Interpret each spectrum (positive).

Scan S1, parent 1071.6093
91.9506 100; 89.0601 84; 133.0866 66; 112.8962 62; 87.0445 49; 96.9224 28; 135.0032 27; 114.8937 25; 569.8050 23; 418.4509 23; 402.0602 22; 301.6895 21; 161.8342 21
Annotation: Low-mass fragments fit 89.0601 C4H9O2+, 87.0445 C4H7O2+. Commonly read as 89.0601 (polyethylene glycol unit), though other structures fit. No formula scored well. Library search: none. tR 76 s. CE 27.5.

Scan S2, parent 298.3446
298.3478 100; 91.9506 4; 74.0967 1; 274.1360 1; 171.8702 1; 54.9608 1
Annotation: Ion formula probably C20H44N+. This scan alone may not settle the call. tR 169 s. CE 27.5.

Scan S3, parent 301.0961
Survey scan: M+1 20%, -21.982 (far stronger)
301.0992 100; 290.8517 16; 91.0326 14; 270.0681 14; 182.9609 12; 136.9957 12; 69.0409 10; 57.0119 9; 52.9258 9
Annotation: Ion formula probably C14H18N2NaO2S+. Another ion of the same compound would help confirm this. tR 105 s. CE 27.5.

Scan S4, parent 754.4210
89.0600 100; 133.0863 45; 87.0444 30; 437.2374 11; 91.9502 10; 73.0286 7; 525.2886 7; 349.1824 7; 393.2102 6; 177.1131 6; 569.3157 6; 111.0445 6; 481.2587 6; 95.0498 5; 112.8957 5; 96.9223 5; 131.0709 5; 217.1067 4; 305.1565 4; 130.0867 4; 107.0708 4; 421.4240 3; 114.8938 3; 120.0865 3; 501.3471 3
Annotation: Low-mass fragments fit 89.0600 C4H9O2+, 87.0444 C4H7O2+, 73.0286 C3H5O2+. Commonly read as 89.0600 (polyethylene glycol unit), though other structures fit. No formula scored well. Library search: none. tR 81 s. CE 27.5.

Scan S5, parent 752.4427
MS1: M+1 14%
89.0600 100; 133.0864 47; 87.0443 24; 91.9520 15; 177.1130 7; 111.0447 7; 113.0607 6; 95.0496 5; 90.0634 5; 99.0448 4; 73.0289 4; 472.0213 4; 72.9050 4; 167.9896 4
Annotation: Low-mass fragments fit 113.0607 C6H9O2+, 89.0600 C4H9O2+, 87.0443 C4H7O2+. Commonly read as 89.0600 (polyethylene glycol unit), though other structures fit. Candidate ion formulas, none certain: C36H66NO15+ (79% of fragment height). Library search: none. tR 91 s. CE 27.5.

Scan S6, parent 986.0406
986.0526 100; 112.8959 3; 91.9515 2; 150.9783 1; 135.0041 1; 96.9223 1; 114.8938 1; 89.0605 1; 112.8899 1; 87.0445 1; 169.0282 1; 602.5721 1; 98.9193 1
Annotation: Low-mass fragments fit 89.0605 C4H9O2+, 87.0445 C4H7O2+. Commonly read as 89.0605 (polyethylene glycol unit), though other structures fit. No formula scored well. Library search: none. tR 78 s. CE 27.5.

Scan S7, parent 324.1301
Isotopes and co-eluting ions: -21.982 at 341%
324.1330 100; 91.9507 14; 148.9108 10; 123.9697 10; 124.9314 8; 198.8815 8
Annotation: Ion formula probably C16H19N3NaO3+. Another ion of the same compound would help confirm this. tR 102 s. CE 27.5.

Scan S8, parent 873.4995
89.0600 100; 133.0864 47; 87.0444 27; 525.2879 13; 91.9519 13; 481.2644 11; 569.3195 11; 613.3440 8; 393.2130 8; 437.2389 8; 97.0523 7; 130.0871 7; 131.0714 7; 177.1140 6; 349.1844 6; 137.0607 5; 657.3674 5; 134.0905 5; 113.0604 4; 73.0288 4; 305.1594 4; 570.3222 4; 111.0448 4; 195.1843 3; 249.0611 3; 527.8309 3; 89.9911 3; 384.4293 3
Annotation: Low-mass fragments fit 131.0714 C6H11O3+, 89.0600 C4H9O2+, 87.0444 C4H7O2+. Commonly read as 89.0600 (polyethylene glycol unit), though other structures fit. No formula scored well. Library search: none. tR 81 s. CE 27.5.

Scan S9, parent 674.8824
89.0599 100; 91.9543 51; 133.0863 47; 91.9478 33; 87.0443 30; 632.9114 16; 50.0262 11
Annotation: Low-mass fragments fit 89.0599 C4H9O2+, 87.0443 C4H7O2+. Commonly read as 89.0599 (polyethylene glycol unit), though other structures fit. No formula scored well. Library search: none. The spectrum may be mixed. tR 91 s. CE 27.5.

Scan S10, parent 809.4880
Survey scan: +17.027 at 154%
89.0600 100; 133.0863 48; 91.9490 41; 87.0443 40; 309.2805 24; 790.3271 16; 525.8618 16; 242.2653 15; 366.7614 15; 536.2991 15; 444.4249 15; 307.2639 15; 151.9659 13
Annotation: Low-mass fragments fit 89.0600 C4H9O2+, 87.0443 C4H7O2+. Commonly read as 89.0600 (polyethylene glycol unit), though other structures fit. No formula scored well. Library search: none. tR 149 s. CE 27.5.

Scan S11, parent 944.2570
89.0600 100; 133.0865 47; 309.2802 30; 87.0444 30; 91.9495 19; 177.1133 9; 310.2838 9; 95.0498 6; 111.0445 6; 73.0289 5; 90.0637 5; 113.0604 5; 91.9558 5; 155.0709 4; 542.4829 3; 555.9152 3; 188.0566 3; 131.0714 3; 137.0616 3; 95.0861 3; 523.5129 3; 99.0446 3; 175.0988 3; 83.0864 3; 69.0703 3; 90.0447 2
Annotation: Low-mass fragments fit 89.0600 C4H9O2+, 87.0444 C4H7O2+, 73.0289 C3H5O2+. Commonly read as 89.0600 (polyethylene glycol unit), though other structures fit. No formula scored well. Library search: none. tR 164 s. CE 27.5.

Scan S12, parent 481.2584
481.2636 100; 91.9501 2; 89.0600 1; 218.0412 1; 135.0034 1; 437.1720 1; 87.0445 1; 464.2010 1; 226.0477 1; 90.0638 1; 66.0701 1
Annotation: Low-mass fragments fit 89.0600 C4H9O2+, 87.0445 C4H7O2+. Commonly read as 89.0600 (polyethylene glycol unit), though other structures fit. No formula scored well. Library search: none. tR 81 s. CE 27.5.

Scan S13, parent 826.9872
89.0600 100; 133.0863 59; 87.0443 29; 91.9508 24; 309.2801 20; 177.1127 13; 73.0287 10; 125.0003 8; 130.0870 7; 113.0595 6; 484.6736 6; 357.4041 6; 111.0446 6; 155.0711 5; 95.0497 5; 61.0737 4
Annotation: Low-mass fragments fit 89.0600 C4H9O2+, 87.0443 C4H7O2+, 73.0287 C3H5O2+. Commonly read as 89.0600 (polyethylene glycol unit), though other structures fit. No formula scored well. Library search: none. The spectrum may be mixed. tR 149 s. CE 27.5.

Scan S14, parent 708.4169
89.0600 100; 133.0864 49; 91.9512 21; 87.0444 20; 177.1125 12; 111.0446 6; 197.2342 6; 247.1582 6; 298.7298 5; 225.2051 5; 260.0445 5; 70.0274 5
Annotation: Low-mass fragments fit 89.0600 C4H9O2+, 87.0444 C4H7O2+. Commonly read as 89.0600 (polyethylene glycol unit), though other structures fit. No formula scored well. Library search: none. tR 94 s. CE 27.5.

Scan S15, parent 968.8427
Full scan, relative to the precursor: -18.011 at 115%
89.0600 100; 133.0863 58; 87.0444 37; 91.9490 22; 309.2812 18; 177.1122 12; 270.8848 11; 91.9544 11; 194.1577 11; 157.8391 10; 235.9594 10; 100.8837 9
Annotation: Low-mass fragments fit 89.0600 C4H9O2+, 87.0444 C4H7O2+. Commonly read as 89.0600 (polyethylene glycol unit), though other structures fit. No formula scored well. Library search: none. tR 149 s. CE 27.5.

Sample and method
Source: Mus musculus
MS platform: Thermo Q Exactive Orbitrap
Run details: medium: high-fat diet; material: blood plasma; treatment: vehicle; sample source: Plasma; chromatography: Reversed phase; Thermo Acclaim C30 (150 x 2.1mm,3um); diet: HFD
Data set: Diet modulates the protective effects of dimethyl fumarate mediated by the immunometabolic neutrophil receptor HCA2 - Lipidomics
